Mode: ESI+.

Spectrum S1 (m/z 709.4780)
81.0701 = 15 <C6H9+>
83.0857 = 5 <C6H11+>
85.1013 = 4 <C6H13+>
93.0700 = 4 <C7H9+>
95.0856 = 17 <C7H11+>
109.1012 = 9 <C8H13+>
123.1170 = 4
134.9818 = 100 <CH5NaO4P+>
453.2377 = 5 <C22H39NaO6P+>
575.5037 = 15
576.5078 = 7
597.4856 = 66
598.4891 = 31
599.4984 = 11 <C37H68NaO4+>
709.4783 = 24 <C38H71NaO8P+ precursor>
Assignment: [M+Na]+ of C38H71O8P; a weak lead is CCCCCC=CCC=CCCCCCCCCCC(=O)OC(COC(=O)CCCCCCCCCCCCC)COP(=O)(O)OC or something close to it. Estimated probability 0.52. RT = 6.4 min.
Possible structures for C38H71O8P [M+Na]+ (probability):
  CCCCCC=CCC=CCCCCCCCC(=O)OC(COC(=O)CCCCCCCCCCCCCCC)COP(=O)(O)OC 21%
  CCCC=CCC=CCCCCCCCC(=O)OC(COC(=O)CCCCCCCCCCCCCCCCC)COP(=O)(O)OC 4%
  CCCCCC=CCC=CCCCCCCCCCC(=O)OC(COC(=O)CCCCCCCCCCCCC)COP(=O)(O)OC 3%
  CCCCCCC=CCC=CCCCCCCCC(=O)OC(COC(=O)CCCCCCCCCCCCCC)COP(=O)(O)OC 3%
  not listed 69%

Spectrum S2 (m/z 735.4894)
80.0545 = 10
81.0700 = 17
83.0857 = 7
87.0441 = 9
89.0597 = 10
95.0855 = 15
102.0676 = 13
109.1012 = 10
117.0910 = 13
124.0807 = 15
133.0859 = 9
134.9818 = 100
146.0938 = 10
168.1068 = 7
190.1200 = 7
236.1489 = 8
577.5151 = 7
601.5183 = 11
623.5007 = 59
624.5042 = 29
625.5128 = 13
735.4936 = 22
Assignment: Fragments with one fitting formula: 133.0859 C6H13O3+, 117.0910 C6H13O2+, 109.1012 C8H13+, 95.0855 C7H11+, 89.0597 C4H9O2+, 87.0441 C4H7O2+, 83.0857 C6H11+, 81.0700 C6H9+. RT = 6.4 min

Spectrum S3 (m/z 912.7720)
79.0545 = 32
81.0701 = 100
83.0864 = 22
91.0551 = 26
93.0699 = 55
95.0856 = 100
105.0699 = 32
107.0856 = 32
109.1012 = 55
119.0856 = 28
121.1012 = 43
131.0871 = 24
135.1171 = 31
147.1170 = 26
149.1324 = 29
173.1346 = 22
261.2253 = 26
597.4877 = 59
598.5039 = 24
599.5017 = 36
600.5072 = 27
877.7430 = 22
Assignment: Fragments with one fitting formula: 149.1324 C11H17+, 147.1170 C11H15+, 135.1171 C10H15+, 121.1012 C9H13+, 119.0856 C9H11+, 109.1012 C8H13+, 107.0856 C8H11+, 105.0699 C8H9+, 95.0856 C7H11+, 93.0699 C7H9+, 83.0864 C6H11+, 81.0701 C6H9+, 79.0545 C6H7+. RT = 6.4 min

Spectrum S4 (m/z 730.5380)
79.0544 = 12 <C6H7+>
81.0701 = 57 <C6H9+>
83.0857 = 23 <C6H11+>
93.0699 = 19 <C7H9+>
95.0856 = 59 <C7H11+>
97.1012 = 16 <C7H13+>
107.0856 = 14 <C8H11+>
109.1012 = 32 <C8H13+>
121.1013 = 18 <C9H13+>
123.1168 = 18 <C9H15+>
134.9818 = 10
135.1169 = 14 <C10H15+>
137.1325 = 8 <C10H17+>
169.0261 = 28 <C4H10O5P+>
447.3464 = 8 <C28H47O4+>
575.5037 = 85 <C37H67O4+>
576.5070 = 16
600.5070 = 12
601.5187 = 100 <C39H69O4+>
602.5224 = 51
603.5319 = 26 <C39H71O4+>
619.4706 = 9 <C34H68O7P+>
Assignment: Composition C40H77NO8P+; not identified further. This scan alone may not settle the call. Estimated probability 0.95. RT = 6.3 min

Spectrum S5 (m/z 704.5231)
79.0544 = 5 <C6H7+>
81.0700 = 32 <C6H9+>
83.0857 = 12 <C6H11+>
85.1013 = 10 <C6H13+>
93.0699 = 7 <C7H9+>
95.0855 = 35 <C7H11+>
97.1012 = 7 <C7H13+>
107.0855 = 5 <C8H11+>
109.1012 = 19 <C8H13+>
112.9998 = 4
121.1012 = 5 <C9H13+>
123.1168 = 10 <C9H15+>
133.1011 = 4
135.1168 = 4 <C10H15+>
137.1324 = 4
169.0260 = 12 <C4H10O5P+>
239.2369 = 5 <C16H31O+>
263.2367 = 4 <C18H31O+>
447.3469 = 5
575.5035 = 100 <C37H67O4+>
576.5068 = 50
577.5138 = 15
Assignment: Likely formula C38H71O8P ([M+NH4]+, ion C38H75NO8P+). Estimated probability 0.97. RT = 6.3 min.
Possible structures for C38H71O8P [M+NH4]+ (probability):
  CCCCCC=CCC=CCCCCCCCC(=O)OC(COC(=O)CCCCCCCCCCCCCCC)COP(=O)(O)OC 30%
  CCCCCC=CCC=CCCCCCCCC(=O)OCC(COP(=O)(O)OC)OC(=O)CCCCCCCCCCCCCCC (in silico) 4%
  not listed 66%

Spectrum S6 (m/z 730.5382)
79.0544 = 10 <C6H7+>
81.0701 = 50 <C6H9+>
83.0857 = 17 <C6H11+>
85.1013 = 9 <C6H13+>
93.0699 = 13 <C7H9+>
95.0856 = 51 <C7H11+>
97.1012 = 12 <C7H13+>
107.0856 = 9 <C8H11+>
109.1013 = 27 <C8H13+>
121.1013 = 12 <C9H13+>
123.1168 = 12 <C9H15+>
134.9818 = 63
169.0262 = 23 <C4H10O5P+>
575.5037 = 100 <C37H67O4+>
576.5073 = 60
577.5147 = 22
599.5043 = 10 <C39H67O4+>
602.5225 = 29
603.5323 = 40 <C39H71O4+>
604.5382 = 18
621.4857 = 56 <C34H70O7P+>
622.4899 = 18
Assignment: A weak lead: PA 37:3, C40H73O8P, [M+NH4]+. Estimated probability 0.58. RT = 6.4 min

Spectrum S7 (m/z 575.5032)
79.0545 = 9 <C6H7+>
81.0701 = 56 <C6H9+>
83.0857 = 21 <C6H11+>
85.1013 = 16 <C6H13+>
91.0542 = 5 <C7H7+>
93.0699 = 11 <C7H9+>
95.0856 = 60 <C7H11+>
97.1012 = 13 <C7H13+>
105.0700 = 5 <C8H9+>
107.0855 = 9 <C8H11+>
109.1013 = 31 <C8H13+>
119.0855 = 5 <C9H11+>
121.1011 = 9 <C9H13+>
123.1170 = 18 <C9H15+>
133.1027 = 5
135.1167 = 7 <C10H15+>
137.1342 = 7
147.1168 = 5 <C11H15+>
239.2373 = 9 <C16H31O+>
263.2373 = 8 <C18H31O+>
447.3478 = 9 <C28H47O4+>
575.5040 = 100 <C37H67O4+ precursor>
Assignment: Tentative composition C37H67O4+. RT = 6.4 min

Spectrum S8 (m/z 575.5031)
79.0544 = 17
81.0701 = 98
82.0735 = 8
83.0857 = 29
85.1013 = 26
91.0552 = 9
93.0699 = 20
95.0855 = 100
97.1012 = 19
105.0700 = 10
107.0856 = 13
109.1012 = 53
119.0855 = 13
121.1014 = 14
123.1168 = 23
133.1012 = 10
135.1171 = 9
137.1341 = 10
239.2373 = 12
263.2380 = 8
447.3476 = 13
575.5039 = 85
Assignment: Ranked ion formulas (unconfirmed): C37H67O4+ (90% of fragment height). Under C37H67O4+: fragment formulas: 447.3476 C28H47O4+, 263.2380 C18H31O+, 239.2373 C16H31O+, 135.1171 C10H15+, 133.1012 C10H13+, 123.1168 C9H15+, 121.1014 C9H13+, 119.0855 C9H11+, 109.1012 C8H13+, 107.0856 C8H11+, 105.0700 C8H9+, 97.1012 C7H13+, 95.0855 C7H11+, 93.0699 C7H9+, 91.0552 C7H7+, 85.1013 C6H13+, 83.0857 C6H11+, 81.0701 C6H9+, 79.0544 C6H7+. RT = 6.3 min

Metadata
Species: Zea mays
Acquired on: Q-Exactive
Preparation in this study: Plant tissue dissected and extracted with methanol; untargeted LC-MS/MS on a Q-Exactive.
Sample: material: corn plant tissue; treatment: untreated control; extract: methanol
Dataset: Corn-Bacillus Interaction V
